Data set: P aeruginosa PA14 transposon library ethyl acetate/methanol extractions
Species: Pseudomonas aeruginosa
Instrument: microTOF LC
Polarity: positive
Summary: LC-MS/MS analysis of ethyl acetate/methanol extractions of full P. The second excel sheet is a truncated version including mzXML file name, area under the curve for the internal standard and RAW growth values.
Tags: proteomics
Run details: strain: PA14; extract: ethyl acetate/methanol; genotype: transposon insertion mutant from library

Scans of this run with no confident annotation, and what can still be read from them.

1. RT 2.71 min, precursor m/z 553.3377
mz[102.050] = 14, mz[116.081] = 11 C4H10N3O+, mz[159.086] = 9 C5H11N4O2+, mz[167.112] = 16 C4H15N4O3+, mz[183.151] = 30 C10H19N2O+, mz[196.078] = 10 C13H10NO+, mz[197.124] = 10 C5H17N4O4+, mz[201.108] = 12 C6H13N6O2+, mz[208.800] = 10, mz[211.137] = 10, mz[221.106] = 10 C15H13N2+, mz[228.132] = 10, mz[229.153] = 71 C11H21N2O3+, mz[231.160] = 8, mz[233.073] = 8 C15H9N2O+, mz[238.102] = 12 C7H16N3O6+, mz[253.084] = 15, mz[254.129] = 12 C15H16N3O+, mz[263.135] = 32 C9H19N4O5+, mz[290.112] = 9, mz[304.108] = 11 C18H14N3O2+, mz[324.255] = 11 C19H34NO3+, mz[325.077] = 9 C12H13N4O7+, mz[326.207] = 100, mz[327.218] = 22, mz[342.126] = 12 C14H20N3O7+, mz[351.090] = 9, mz[360.183] = 36, mz[376.149] = 8, mz[377.659] = 11, mz[394.668] = 12, mz[403.185] = 9, mz[439.198] = 41 C18H27N6O7+, mz[448.239] = 9 C23H34N3O6+, mz[476.650] = 10, mz[513.201] = 10
Call: Tentatively CCC(C)C(NC(=O)C(N)CC(N)=O)C(=O)N1CCCC1C(=O)N1CCCC1C(=O)NC(CC(C)C)C(=O)O or a related isomer (C26H44N6O7, [M+H]+). Class: Polypeptides. A better scan would help confirm this.
Candidates for C26H44N6O7 [M+H]+, with the chance of each: CCC(C)C(NC(=O)C(N)CC(N)=O)C(=O)N1CCCC1C(=O)N1CCCC1C(=O)NC(CC(C)C)C(=O)O: 28%; CCC(C)C(NC(=O)C1CCCN1C(=O)C1CCCN1C(=O)C(NC(=O)C(N)CC(N)=O)C(C)CC)C(=O)O (in silico): 8%; not listed: 64%

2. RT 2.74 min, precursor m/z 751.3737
mz[166.087] = 19 C9H12NO2+, mz[168.115] = 13, mz[169.132] = 38, mz[170.142] = 9, mz[181.104] = 13, mz[197.133] = 32 C15H17+, mz[209.089] = 14 C5H13N4O5+, mz[213.157] = 11, mz[217.138] = 10, mz[229.144] = 24, mz[230.100] = 9, mz[233.130] = 35, mz[235.122] = 9 C16H15N2+, mz[244.136] = 9 C15H18NO2+, mz[248.150] = 10, mz[261.126] = 38, mz[261.272] = 10, mz[263.137] = 100, mz[264.135] = 16 C13H18N3O3+, mz[296.125] = 9, mz[298.176] = 10 C14H24N3O4+, mz[326.186] = 36, mz[327.181] = 15, mz[348.183] = 10, mz[360.194] = 37, mz[373.139] = 10, mz[374.175] = 20, mz[382.194] = 9, mz[427.738] = 11, mz[440.237] = 9, mz[461.242] = 18, mz[489.235] = 100, mz[490.234] = 18, mz[589.305] = 9, mz[723.969] = 14, mz[751.372] = 24 C38H51N6O10+ (precursor)
Call: Tentatively CC(C)C(NC(=O)C1CCCN1C(=O)C(N)Cc1ccc(O)cc1)C(=O)NC(CCC(=O)O)C(=O)N1CCCC1C(=O)NC(Cc1ccccc1)C(=O)O or a related isomer (C38H50N6O10, [M+H]+). Class: Carboxylic acids and derivatives. A better scan would help confirm this.
Candidates for C38H50N6O10 [M+H]+, with the chance of each: CC(C)C(NC(=O)C1CCCN1C(=O)C(N)Cc1ccc(O)cc1)C(=O)NC(CCC(=O)O)C(=O)N1CCCC1C(=O)NC(Cc1ccccc1)C(=O)O: 66%; not listed: 34%

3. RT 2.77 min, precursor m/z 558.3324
mz[72.078] = 4, mz[120.078] = 4 C3H10N3O2+, mz[146.052] = 5, mz[147.074] = 5, mz[155.076] = 4, mz[166.089] = 15, mz[167.112] = 8 C4H15N4O3+, mz[171.148] = 11 C9H19N2O+, mz[195.110] = 10, mz[200.151] = 6 C8H18N5O+, mz[203.102] = 5 C8H15N2O4+, mz[216.037] = 5 C5H6N5O5+, mz[222.103] = 7 C14H12N3+, mz[227.110] = 6, mz[231.151] = 5 C14H19N2O+, mz[247.157] = 5, mz[253.124] = 5 C17H17O2+, mz[256.135] = 4 C16H18NO2+, mz[263.139] = 100 C14H19N2O3+, mz[264.146] = 9, mz[275.112] = 4, mz[317.093] = 5, mz[320.136] = 5 C14H18N5O4+, mz[335.175] = 4, mz[335.351] = 7, mz[341.212] = 5 C22H29O3+, mz[360.194] = 100 C19H26N3O4+, mz[361.195] = 5, mz[372.106] = 5, mz[385.128] = 6, mz[388.651] = 6, mz[435.218] = 5, mz[449.238] = 6, mz[461.268] = 5 C25H37N2O6+, mz[469.221] = 5, mz[506.236] = 5
Call: Tentatively CC(C)C(N)C(=O)NC(C(=O)N1CCCC1C(=O)N1CCCC1C(=O)NC(Cc1ccccc1)C(=O)O)C(C)C or a related isomer (C29H43N5O6, [M+H]+). A better scan would help confirm this.
Candidates for C29H43N5O6 [M+H]+, with the chance of each: CC(C)C(N)C(=O)NC(C(=O)N1CCCC1C(=O)N1CCCC1C(=O)NC(Cc1ccccc1)C(=O)O)C(C)C: 61%; not listed: 39%

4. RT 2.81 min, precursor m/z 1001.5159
mz[120.084] = 13, mz[183.148] = 41 C10H19N2O+, mz[211.146] = 14, mz[224.140] = 26 C11H18N3O2+, mz[229.159] = 32 C16H21O+, mz[230.112] = 62, mz[231.112] = 30, mz[233.125] = 27, mz[234.129] = 19, mz[252.140] = 28, mz[261.126] = 13, mz[274.160] = 11, mz[280.145] = 10, mz[302.177] = 12, mz[303.152] = 12, mz[337.228] = 100, mz[338.226] = 36, mz[358.172] = 14, mz[365.219] = 65, mz[366.232] = 16, mz[390.172] = 12, mz[403.248] = 11, mz[408.198] = 14, mz[440.256] = 12, mz[484.293] = 33, mz[505.248] = 14, mz[531.357] = 11, mz[562.250] = 17, mz[577.282] = 11, mz[594.326] = 47, mz[595.332] = 42, mz[596.339] = 10, mz[675.699] = 10, mz[741.377] = 11, mz[772.391] = 14, mz[1001.510] = 61 C50H69N10O12+ (precursor)
Call: Likely formula C50H68N10O12 ([M+H]+, ion C50H69N10O12+). A better scan would help confirm this.
Candidates for C50H68N10O12 [M+H]+, with the chance of each: CCC(C)C(NC(=O)C1CCCN1C(=O)CNC(=O)C1CCCN1C(=O)C(Cc1ccccc1)NC(=O)C1CCCN1C(=O)C(N)Cc1ccc(O)cc1)C(=O)N1CCCC1C(=O)NC(CC(N)=O)C(=O)O: 39%; not listed: 61%

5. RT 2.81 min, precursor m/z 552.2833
mz[116.074] = 9, mz[183.153] = 10, mz[184.950] = 9, mz[195.070] = 17 C4H11N4O5+, mz[203.101] = 9, mz[211.143] = 17, mz[227.175] = 10, mz[229.155] = 61, mz[245.136] = 9, mz[252.232] = 14, mz[256.145] = 9, mz[260.108] = 10, mz[267.114] = 11, mz[273.159] = 9, mz[278.122] = 9, mz[296.135] = 34, mz[297.140] = 9, mz[310.061] = 11, mz[316.197] = 9, mz[326.198] = 9, mz[334.125] = 12, mz[337.255] = 10, mz[342.140] = 45, mz[342.248] = 9, mz[343.141] = 10, mz[349.134] = 16 C15H22N2NaO6+, mz[364.715] = 10, mz[382.168] = 9, mz[400.195] = 9, mz[412.219] = 9, mz[438.206] = 23, mz[439.193] = 100, mz[440.199] = 32, mz[481.714] = 10, mz[501.199] = 10, mz[550.293] = 10
Call: Likely formula C27H39N5O6 ([M+Na]+, ion C27H39N5NaO6+). A better scan would help confirm this.
Candidates for C27H39N5O6 [M+Na]+, with the chance of each: CC(C)CC(NC(=O)C1CCCN1C(=O)C(Cc1ccccc1)NC(=O)C1CCCN1C(=O)CN)C(=O)O: 4%; CCC(C)C(NC(=O)C1CCCN1C(=O)C(Cc1ccccc1)NC(=O)C1CCCN1C(=O)CN)C(=O)O: 4%; CCC(C)C(NC(=O)C1CCCN1C(=O)C(Cc1ccccc1)NC(=O)CNC(=O)C1CCCN1)C(=O)O (in silico): 4%; not listed: 88%

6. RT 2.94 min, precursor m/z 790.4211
mz[120.082] = 5 C8H10N+, mz[136.076] = 9 C8H10NO+, mz[155.080] = 11, mz[217.137] = 7, mz[229.154] = 44 C11H21N2O3+, mz[233.127] = 13, mz[245.124] = 6 C9H17N4O4+, mz[261.120] = 20 C9H17N4O5+, mz[270.146] = 5, mz[286.174] = 22, mz[287.180] = 4, mz[383.229] = 100, mz[384.231] = 15, mz[390.188] = 5, mz[408.186] = 8, mz[506.247] = 5, mz[530.296] = 16, mz[790.412] = 13 C41H56N7O9+ (precursor)
Call: Likely CCC(C)C(NC(=O)C1CCCN1C(=O)CNC(=O)C1CCCN1C(=O)C(Cc1ccccc1)NC(=O)C1CCCN1C(=O)C(N)Cc1ccc(O)cc1)C(=O)O or a close isomer (C41H55N7O9, [M+H]+).
Candidates for C41H55N7O9 [M+H]+, with the chance of each: CCC(C)C(NC(=O)C1CCCN1C(=O)CNC(=O)C1CCCN1C(=O)C(Cc1ccccc1)NC(=O)C1CCCN1C(=O)C(N)Cc1ccc(O)cc1)C(=O)O: 71%; not listed: 29%

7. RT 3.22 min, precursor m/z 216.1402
mz[92.070] = 5, mz[130.069] = 7, mz[158.064] = 10, mz[159.069] = 97, mz[160.070] = 12, mz[161.102] = 5, mz[170.091] = 7, mz[172.076] = 29 C11H10NO+, mz[173.076] = 5, mz[184.093] = 4, mz[216.139] = 100 C14H18NO+ (precursor)
Call: Tentatively 4-pentyl-1H-quinolin-2-one, CCCCCc1cc(=O)[nH]c2ccccc12 or a related isomer (C14H17NO, [M+H]+). A better scan would help confirm this.

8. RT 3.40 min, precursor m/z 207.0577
mz[75.023] = 5, mz[129.046] = 6, mz[130.046] = 6, mz[146.067] = 7, mz[152.053] = 17, mz[153.049] = 34, mz[159.030] = 10, mz[170.058] = 19, mz[171.053] = 7, mz[178.041] = 8, mz[179.061] = 100 C12H7N2+, mz[180.060] = 9, mz[197.072] = 7
Call: Ion formula probably C13H7N2O+. A better scan would help confirm this.
Candidates for C13H8N2O2 [M+H-H2O]+, with the chance of each: phenazine-1-carboxylic acid, O=C(O)c1cccc2nc3ccccc3nc12: 30%; not listed: 70%

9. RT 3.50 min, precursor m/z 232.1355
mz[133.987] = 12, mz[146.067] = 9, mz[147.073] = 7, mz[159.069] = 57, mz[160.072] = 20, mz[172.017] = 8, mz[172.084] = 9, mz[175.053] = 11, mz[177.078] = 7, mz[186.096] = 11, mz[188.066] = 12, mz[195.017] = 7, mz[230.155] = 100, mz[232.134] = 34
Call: Ion formula probably C14H18NO2+. A better scan would help confirm this. Much of the strong signal is not assigned to this ion.

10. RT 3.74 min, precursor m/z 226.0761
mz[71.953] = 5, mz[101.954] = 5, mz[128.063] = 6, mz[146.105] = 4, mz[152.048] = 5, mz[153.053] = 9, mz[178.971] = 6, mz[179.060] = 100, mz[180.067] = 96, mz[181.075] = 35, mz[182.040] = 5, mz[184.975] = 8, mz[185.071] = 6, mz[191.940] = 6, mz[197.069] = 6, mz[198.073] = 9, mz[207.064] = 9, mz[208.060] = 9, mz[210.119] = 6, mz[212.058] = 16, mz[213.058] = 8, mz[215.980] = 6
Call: Probably not a sample metabolite as such: calcium adduct ion, CaC6H18O6+. A better scan would help confirm this.

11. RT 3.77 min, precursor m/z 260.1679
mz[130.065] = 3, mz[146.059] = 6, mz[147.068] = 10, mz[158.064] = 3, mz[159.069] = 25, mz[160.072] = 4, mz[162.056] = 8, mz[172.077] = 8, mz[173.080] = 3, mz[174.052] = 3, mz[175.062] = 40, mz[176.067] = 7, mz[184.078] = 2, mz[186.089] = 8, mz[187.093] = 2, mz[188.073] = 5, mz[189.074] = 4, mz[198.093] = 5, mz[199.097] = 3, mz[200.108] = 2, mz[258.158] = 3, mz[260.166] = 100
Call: Probably not a sample metabolite as such: calcium adduct ion, CaC15H26N+.

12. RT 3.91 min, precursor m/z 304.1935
mz[105.034] = 5 C7H5O+, mz[106.062] = 5, mz[154.062] = 6, mz[159.062] = 11, mz[161.078] = 4, mz[162.056] = 13 C9H8NO2+, mz[174.063] = 4, mz[175.061] = 6, mz[176.065] = 18, mz[183.073] = 6, mz[184.079] = 4, mz[185.088] = 4, mz[186.043] = 4, mz[197.087] = 6, mz[198.090] = 15, mz[211.155] = 4, mz[216.080] = 6, mz[217.077] = 5, mz[240.136] = 7 C16H18NO+, mz[250.918] = 4, mz[270.185] = 5, mz[286.179] = 100 C18H24NO2+, mz[287.186] = 33, mz[301.235] = 7, mz[302.174] = 10
Call: Ion formula probably C18H26NO3+.

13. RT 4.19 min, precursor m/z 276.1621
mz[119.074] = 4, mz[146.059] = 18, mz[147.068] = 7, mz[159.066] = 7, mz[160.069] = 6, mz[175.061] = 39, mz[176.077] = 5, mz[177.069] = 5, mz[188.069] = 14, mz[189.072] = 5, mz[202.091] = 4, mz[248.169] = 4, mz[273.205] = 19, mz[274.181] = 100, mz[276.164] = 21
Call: Likely formula C16H21NO3 ([M+H]+, ion C16H22NO3+). Much of the strong signal is not assigned to this ion.

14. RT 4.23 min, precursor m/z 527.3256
mz[211.130] = 15 C10H20NaO3+, mz[237.109] = 7 C11H18NaO4+, mz[244.139] = 15, mz[261.188] = 6, mz[270.179] = 100, mz[271.181] = 10, mz[272.201] = 49, mz[273.199] = 8, mz[296.925] = 9, mz[325.202] = 11, mz[341.883] = 6, mz[346.803] = 6, mz[349.872] = 6, mz[357.191] = 5, mz[381.245] = 6 C18H37O8+, mz[437.187] = 6, mz[527.321] = 15 C26H48NaO9+ (precursor)
Call: Tentatively Rha-C10-C10, CCCCCCCC(CC(=O)O)OC(=O)CC(CCCCCCC)OC1OC(C)C(O)C(O)C1O or a related isomer (C26H48O9, [M+Na]+). A better scan would help confirm this.
Candidates for C26H48O9 [M+Na]+, with the chance of each: Rha-C10-C10, CCCCCCCC(CC(=O)O)OC(=O)CC(CCCCCCC)OC1OC(C)C(O)C(O)C1O: 52%; not listed: 48%

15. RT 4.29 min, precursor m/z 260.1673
mz[146.060] = 17 C9H8NO+, mz[147.069] = 13, mz[174.054] = 3 C10H8NO2+, mz[175.064] = 65, mz[176.066] = 9, mz[186.056] = 42, mz[187.061] = 10, mz[188.070] = 14 C11H10NO2+, mz[189.079] = 4, mz[200.072] = 3, mz[202.082] = 3, mz[258.150] = 29, mz[260.166] = 100 C16H22NO2+ (precursor)
Call: Tentatively 2-heptyl-3-hydroxy-4(1H)-Quinolone, CCCCCCCc1nc2ccccc2c(O)c1O (C16H21NO2, [M+H]+).
Candidates for C16H21NO2 [M+H]+, with the chance of each: 2-heptyl-3-hydroxy-4(1H)-Quinolone, CCCCCCCc1nc2ccccc2c(O)c1O: 51%; not listed: 49%

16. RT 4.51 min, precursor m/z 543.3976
mz[173.089] = 7, mz[176.019] = 9, mz[178.012] = 7, mz[198.252] = 6, mz[200.133] = 5, mz[247.046] = 12, mz[260.163] = 7 C16H22NO2+, mz[270.187] = 32 C18H24NO+, mz[271.187] = 18, mz[272.201] = 100 C18H26NO+, mz[273.201] = 25, mz[274.186] = 7, mz[275.196] = 7, mz[288.198] = 24 C18H26NO2+, mz[289.124] = 6 C20H17O2+, mz[292.134] = 6 C19H18NO2+, mz[294.055] = 8, mz[295.828] = 6, mz[298.245] = 7, mz[307.027] = 5, mz[321.021] = 7, mz[333.811] = 10, mz[336.015] = 12, mz[339.835] = 10, mz[379.159] = 7, mz[416.253] = 5 C28H34NO2+, mz[466.256] = 9, mz[503.270] = 7
Call: Ion formula probably C36H51N2O2+. A better scan would help confirm this.
